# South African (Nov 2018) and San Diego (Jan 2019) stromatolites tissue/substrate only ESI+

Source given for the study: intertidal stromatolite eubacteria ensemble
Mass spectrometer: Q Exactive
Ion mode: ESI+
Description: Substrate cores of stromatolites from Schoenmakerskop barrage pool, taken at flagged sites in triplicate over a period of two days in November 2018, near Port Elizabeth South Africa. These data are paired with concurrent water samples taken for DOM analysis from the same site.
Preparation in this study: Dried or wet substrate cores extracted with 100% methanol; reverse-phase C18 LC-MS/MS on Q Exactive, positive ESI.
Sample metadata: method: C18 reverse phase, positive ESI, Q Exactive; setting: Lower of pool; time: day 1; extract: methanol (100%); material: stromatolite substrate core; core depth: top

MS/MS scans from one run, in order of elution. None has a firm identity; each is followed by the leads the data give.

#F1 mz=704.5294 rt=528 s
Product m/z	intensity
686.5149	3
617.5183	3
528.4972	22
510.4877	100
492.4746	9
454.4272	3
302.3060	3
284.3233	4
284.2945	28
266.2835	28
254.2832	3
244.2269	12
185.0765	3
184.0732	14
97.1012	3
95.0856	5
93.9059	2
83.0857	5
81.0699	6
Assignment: Tentatively Alpha-Galactouronosylceramide II, CCCCCCCCCCCCCCCC(O)C(COC1OC(C(=O)O)C(O)C(O)C1O)NC(=O)C(O)CCCCCCCCCCCC or a related isomer (C38H73NO10, [M+H]+).
Ranked candidates for C38H73NO10 [M+H]+: Alpha-Galactouronosylceramide II, CCCCCCCCCCCCCCCC(O)C(COC1OC(C(=O)O)C(O)C(O)C1O)NC(=O)C(O)CCCCCCCCCCCC (68%); not listed (32%)
Peak assignments: 81.0699 = C6H9+; 83.0857 = C6H11+; 95.0856 = C7H11+; 184.0732 = C9H12O4+•; 244.2269 = C14H30NO2+; 266.2835 = C18H36N+; 284.2945 = C18H38NO+; 510.4877 = C32H64NO3+; 528.4972 = C32H66NO4+

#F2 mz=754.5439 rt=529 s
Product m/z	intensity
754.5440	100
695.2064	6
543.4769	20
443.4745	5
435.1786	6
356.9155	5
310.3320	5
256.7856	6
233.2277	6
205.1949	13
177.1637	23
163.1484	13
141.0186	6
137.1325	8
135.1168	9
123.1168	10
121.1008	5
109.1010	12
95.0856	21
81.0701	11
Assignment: Likely the lipid HexCer 34:1;O4 (C40H77NO10, [M+Na]+). This ion alone may not settle the call.
Peak assignments: 81.0701 = C6H9+; 95.0856 = C7H11+; 109.1010 = C8H13+; 121.1008 = C9H13+; 123.1168 = C9H15+; 135.1168 = C10H15+; 137.1325 = C10H17+; 141.0186 = C6H5O4+; 163.1484 = C12H19+; 177.1637 = C13H21+; 205.1949 = C15H25+; 754.5440 = precursor

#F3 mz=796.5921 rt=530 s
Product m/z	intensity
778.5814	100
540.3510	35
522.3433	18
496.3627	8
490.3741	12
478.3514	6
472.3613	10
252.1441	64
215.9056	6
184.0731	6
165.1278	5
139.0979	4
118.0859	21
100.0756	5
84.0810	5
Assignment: Ion formula probably C45H82NO10+.
Peak assignments: 84.0810 = C5H10N+; 100.0756 = C5H10NO+; 118.0859 = C5H12NO2+; 165.1278 = C11H17O+; 252.1441 = C10H22NO6+; 472.3613 = C26H50NO6+; 478.3514 = C28H48NO5+; 490.3741 = C26H52NO7+; 496.3627 = C28H50NO6+; 522.3433 = C29H48NO7+; 540.3510 = C29H50NO8+; 778.5814 = C45H80NO9+ (H2O lost)

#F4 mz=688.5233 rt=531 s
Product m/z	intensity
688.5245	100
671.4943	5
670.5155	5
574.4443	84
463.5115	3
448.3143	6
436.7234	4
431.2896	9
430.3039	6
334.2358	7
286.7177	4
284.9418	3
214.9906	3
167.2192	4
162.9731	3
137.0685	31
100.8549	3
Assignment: Candidate ion formulas, none certain: C38H71N3NaO6+, score 0.09.

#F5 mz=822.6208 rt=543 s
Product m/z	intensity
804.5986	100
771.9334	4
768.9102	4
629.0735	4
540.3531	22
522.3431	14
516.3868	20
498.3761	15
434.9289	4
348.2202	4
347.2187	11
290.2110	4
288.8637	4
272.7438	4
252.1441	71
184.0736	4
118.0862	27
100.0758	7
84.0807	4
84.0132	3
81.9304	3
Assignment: Low-mass fragments fit 118.0862 C5H12NO2+, 100.0758 C5H10NO+.

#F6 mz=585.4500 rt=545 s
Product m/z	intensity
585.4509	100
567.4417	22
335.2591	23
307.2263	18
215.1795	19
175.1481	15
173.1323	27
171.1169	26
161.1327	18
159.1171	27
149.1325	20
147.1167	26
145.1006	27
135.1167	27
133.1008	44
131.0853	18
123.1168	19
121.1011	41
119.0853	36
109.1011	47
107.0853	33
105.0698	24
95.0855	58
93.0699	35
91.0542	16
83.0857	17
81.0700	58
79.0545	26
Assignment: Ion formula probably C37H61O5+.
Peak assignments: 79.0545 = C6H7+; 81.0700 = C6H9+; 83.0857 = C6H11+; 91.0542 = C7H7+; 93.0699 = C7H9+; 95.0855 = C7H11+; 105.0698 = C8H9+; 107.0853 = C8H11+; 109.1011 = C8H13+; 119.0853 = C9H11+; 121.1011 = C9H13+; 123.1168 = C9H15+; 131.0853 = C10H11+; 133.1008 = C10H13+; 135.1167 = C10H15+; 145.1006 = C11H13+; 147.1167 = C11H15+; 149.1325 = C11H17+; 159.1171 = C12H15+; 161.1327 = C12H17+; 171.1169 = C13H15+; 173.1323 = C13H17+; 175.1481 = C13H19+; 215.1795 = C16H23+; 307.2263 = C19H31O3+; 335.2591 = C21H35O3+; 567.4417 = C37H59O4+ (H2O lost); 585.4509 = precursor

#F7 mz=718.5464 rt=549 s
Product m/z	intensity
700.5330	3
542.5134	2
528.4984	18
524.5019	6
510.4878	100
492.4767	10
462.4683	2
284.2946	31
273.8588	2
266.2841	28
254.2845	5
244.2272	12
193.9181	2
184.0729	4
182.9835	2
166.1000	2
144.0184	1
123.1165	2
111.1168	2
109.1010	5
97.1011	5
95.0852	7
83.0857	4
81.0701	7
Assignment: C39H76NO10+; most likely C39H75NO10 as [M+H]+. No structure assigned.
Ranked candidates for C39H75NO10 [M+H]+: CCCCCCCCCCCCCCCC(O)C(COC1OC(C(=O)OC)C(O)C(O)C1O)NC(=O)C(O)CCCCCCCCCCCC (16%); not listed (84%)
Peak assignments: 81.0701 = C6H9+; 83.0857 = C6H11+; 95.0852 = C7H11+; 97.1011 = C7H13+; 109.1010 = C8H13+; 244.2272 = C14H30NO2+; 254.2845 = C17H36N+; 266.2841 = C18H36N+; 284.2946 = C18H38NO+; 492.4767 = C32H62NO2+; 510.4878 = C32H64NO3+; 524.5019 = C33H66NO3+; 528.4984 = C32H66NO4+

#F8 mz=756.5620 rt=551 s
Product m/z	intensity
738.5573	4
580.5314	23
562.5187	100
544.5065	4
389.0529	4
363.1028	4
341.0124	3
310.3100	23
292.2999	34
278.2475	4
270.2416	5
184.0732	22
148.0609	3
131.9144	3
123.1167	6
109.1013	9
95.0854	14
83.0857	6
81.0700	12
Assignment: Tentatively CCCCC=CCCCCCCCCC(O)C(=O)NC(COC1OC(C(=O)O)C(O)C(O)C1O)C(O)CCCCCCCCCC=CCCCCCC or a related isomer (C42H77NO10, [M+H]+).
Ranked candidates for C42H77NO10 [M+H]+: CCCCC=CCCCCCCCCC(O)C(=O)NC(COC1OC(C(=O)O)C(O)C(O)C1O)C(O)CCCCCCCCCC=CCCCCCC (20%); not listed (80%)
Peak assignments: 81.0700 = C6H9+; 83.0857 = C6H11+; 95.0854 = C7H11+; 109.1013 = C8H13+; 123.1167 = C9H15+; 184.0732 = C9H12O4+•; 270.2416 = C16H32NO2+; 292.2999 = C20H38N+; 310.3100 = C20H40NO+; 562.5187 = C36H68NO3+; 580.5314 = C36H70NO4+

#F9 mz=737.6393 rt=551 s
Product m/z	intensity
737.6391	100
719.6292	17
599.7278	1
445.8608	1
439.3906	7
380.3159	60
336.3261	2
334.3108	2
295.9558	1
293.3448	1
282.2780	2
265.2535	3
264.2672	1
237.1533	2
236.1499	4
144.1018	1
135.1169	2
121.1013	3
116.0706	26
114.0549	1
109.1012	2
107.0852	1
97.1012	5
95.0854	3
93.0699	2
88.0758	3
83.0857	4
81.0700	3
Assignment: Candidate ion formulas, none certain: C44H85N2O6+, score 0.68. The first would be C44H84N2O6 as [M+H]+. Assuming C44H85N2O6+: main product ions: 719.6292 C44H83N2O5+, 439.3906 C26H51N2O3+, 380.3159 C23H42NO3+, 265.2535 C18H33O+, 236.1499 C10H22NO5+, 121.1013 C9H13+, 116.0706 C5H10NO2+, 97.1012 C7H13+, 95.0854 C7H11+, 88.0758 C4H10NO+, 83.0857 C6H11+, 81.0700 C6H9+. Precursor loses H2O to 719.6292.

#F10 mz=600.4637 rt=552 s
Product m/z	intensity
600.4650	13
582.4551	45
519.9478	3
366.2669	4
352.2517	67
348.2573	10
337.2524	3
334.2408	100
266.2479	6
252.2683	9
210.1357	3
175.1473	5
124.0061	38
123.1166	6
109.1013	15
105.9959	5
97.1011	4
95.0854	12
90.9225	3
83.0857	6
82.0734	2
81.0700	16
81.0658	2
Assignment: Candidate ion formulas, none certain: C36H63N3O2P+, score 0.25. Precursor loses H2O to 582.4551. Low-mass fragments fit 123.1166 C9H15+, 109.1013 C8H13+, 95.0854 C7H11+, 83.0857 C6H11+, 81.0700 C6H9+.

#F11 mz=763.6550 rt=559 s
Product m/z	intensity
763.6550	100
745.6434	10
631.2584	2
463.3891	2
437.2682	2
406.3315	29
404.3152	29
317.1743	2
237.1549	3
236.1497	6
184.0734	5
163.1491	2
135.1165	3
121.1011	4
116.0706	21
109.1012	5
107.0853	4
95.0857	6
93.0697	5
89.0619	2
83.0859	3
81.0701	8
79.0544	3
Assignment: Ion formula probably C46H87N2O6+.
Peak assignments: 79.0544 = C6H7+; 81.0701 = C6H9+; 83.0859 = C6H11+; 93.0697 = C7H9+; 95.0857 = C7H11+; 107.0853 = C8H11+; 109.1012 = C8H13+; 116.0706 = C5H10NO2+; 121.1011 = C9H13+; 135.1165 = C10H15+; 184.0734 = C9H12O4+•; 236.1497 = C10H22NO5+; 317.1743 = C19H25O4+; 404.3152 = C25H42NO3+; 406.3315 = C25H44NO3+; 463.3891 = C28H51N2O3+; 745.6434 = C46H85N2O5+ (H2O lost); 763.6550 = precursor

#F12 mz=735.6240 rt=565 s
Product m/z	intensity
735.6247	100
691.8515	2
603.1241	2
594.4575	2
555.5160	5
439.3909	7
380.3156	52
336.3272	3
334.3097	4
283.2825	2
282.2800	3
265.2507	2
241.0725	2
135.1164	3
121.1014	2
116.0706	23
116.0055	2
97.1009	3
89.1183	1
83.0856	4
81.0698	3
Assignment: Candidate ion formulas, none certain: C44H83N2O6+, score 0.29. Low-mass fragments fit 135.1164 C10H15+, 116.0706 C5H10NO2+, 97.1009 C7H13+, 83.0856 C6H11+, 81.0698 C6H9+.

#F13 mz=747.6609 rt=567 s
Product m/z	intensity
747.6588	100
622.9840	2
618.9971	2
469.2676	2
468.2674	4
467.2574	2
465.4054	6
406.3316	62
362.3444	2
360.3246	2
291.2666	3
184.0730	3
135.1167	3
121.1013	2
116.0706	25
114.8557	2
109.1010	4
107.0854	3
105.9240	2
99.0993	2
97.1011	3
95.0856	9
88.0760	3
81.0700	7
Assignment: Candidate ion formulas, none certain: C46H87N2O5+, score 0.22. Low-mass fragments fit 116.0706 C5H10NO2+, 109.1010 C8H13+, 95.0856 C7H11+, 81.0700 C6H9+.

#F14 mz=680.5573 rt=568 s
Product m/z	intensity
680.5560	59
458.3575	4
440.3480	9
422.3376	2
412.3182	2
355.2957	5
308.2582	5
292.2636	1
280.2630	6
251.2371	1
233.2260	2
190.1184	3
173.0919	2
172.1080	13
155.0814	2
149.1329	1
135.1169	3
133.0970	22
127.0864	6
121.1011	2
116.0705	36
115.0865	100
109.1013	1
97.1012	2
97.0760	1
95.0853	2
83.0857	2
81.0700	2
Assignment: Ion formula probably C39H74N3O6+.
Peak assignments: 115.0865 = C5H11N2O+; 116.0705 = C5H10NO2+; 127.0864 = C6H11N2O+; 133.0970 = C5H13N2O2+; 172.1080 = C7H14N3O2+; 280.2630 = C18H34NO+; 308.2582 = C19H34NO2+; 355.2957 = C20H39N2O3+; 440.3480 = C24H46N3O4+; 680.5560 = precursor

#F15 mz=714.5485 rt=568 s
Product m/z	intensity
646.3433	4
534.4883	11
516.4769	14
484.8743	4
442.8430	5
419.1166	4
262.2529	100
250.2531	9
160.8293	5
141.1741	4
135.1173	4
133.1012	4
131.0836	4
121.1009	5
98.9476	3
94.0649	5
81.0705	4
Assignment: Tentatively the lipid HexCer 34:2;O3 (C40H75NO9, [M+H]+).
Peak assignments: 94.0649 = C6H8N+; 121.1009 = C9H13+; 133.1012 = C10H13+; 135.1173 = C10H15+; 250.2531 = C17H32N+; 262.2529 = C18H32N+; 516.4769 = C34H62NO2+; 534.4883 = C34H64NO3+

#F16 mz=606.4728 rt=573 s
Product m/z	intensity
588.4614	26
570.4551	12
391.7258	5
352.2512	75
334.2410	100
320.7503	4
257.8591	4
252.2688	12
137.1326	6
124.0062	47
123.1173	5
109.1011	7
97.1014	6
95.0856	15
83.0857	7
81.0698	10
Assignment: C33H68NO6S+; most likely C33H67NO6S as [M+H]+. No structure assigned.
Ranked candidates for C33H67NO6S [M+H]+: CC(C)CCCCCCCCCCCC(O)C(=O)NC(CS(=O)(=O)O)C(O)CCCCCCCCCCCC(C)C (in silico) (7%); CCCCCCCCCCCCCCC(O)C(=O)NC(CS(=O)(=O)O)C(O)CCCCCCCCCCCCCC (4%); not listed (89%)
Peak assignments: 81.0698 = C6H9+; 83.0857 = C6H11+; 95.0856 = C7H11+; 97.1014 = C7H13+; 109.1011 = C8H13+; 123.1173 = C9H15+; 124.0062 = C2H6NO3S+; 137.1326 = C10H17+; 252.2688 = C17H34N+; 334.2410 = C17H36NO3S+; 352.2512 = C17H38NO4S+; 570.4551 = C33H64NO4S+ (2 H2O lost)

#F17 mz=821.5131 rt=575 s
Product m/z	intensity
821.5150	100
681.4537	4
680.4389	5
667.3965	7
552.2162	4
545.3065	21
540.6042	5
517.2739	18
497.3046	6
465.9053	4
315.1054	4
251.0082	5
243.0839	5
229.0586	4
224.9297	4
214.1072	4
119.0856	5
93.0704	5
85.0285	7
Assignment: Low-mass fragments fit 119.0856 C9H11+, 93.0704 C7H9+, 85.0285 C4H5O2+.

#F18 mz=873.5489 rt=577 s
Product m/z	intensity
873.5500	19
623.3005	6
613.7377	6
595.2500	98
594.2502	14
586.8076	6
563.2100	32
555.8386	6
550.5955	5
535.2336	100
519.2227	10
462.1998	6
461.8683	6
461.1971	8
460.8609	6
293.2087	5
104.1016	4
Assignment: Ion formula probably C54H73N4O6+. This scan alone may not settle the call.

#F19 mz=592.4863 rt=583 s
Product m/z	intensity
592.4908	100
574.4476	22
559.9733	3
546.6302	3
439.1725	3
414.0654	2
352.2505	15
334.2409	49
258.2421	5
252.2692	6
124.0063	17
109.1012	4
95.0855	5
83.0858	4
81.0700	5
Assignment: Low-mass fragments fit 109.1012 C8H13+, 95.0855 C7H11+, 83.0858 C6H11+, 81.0700 C6H9+.
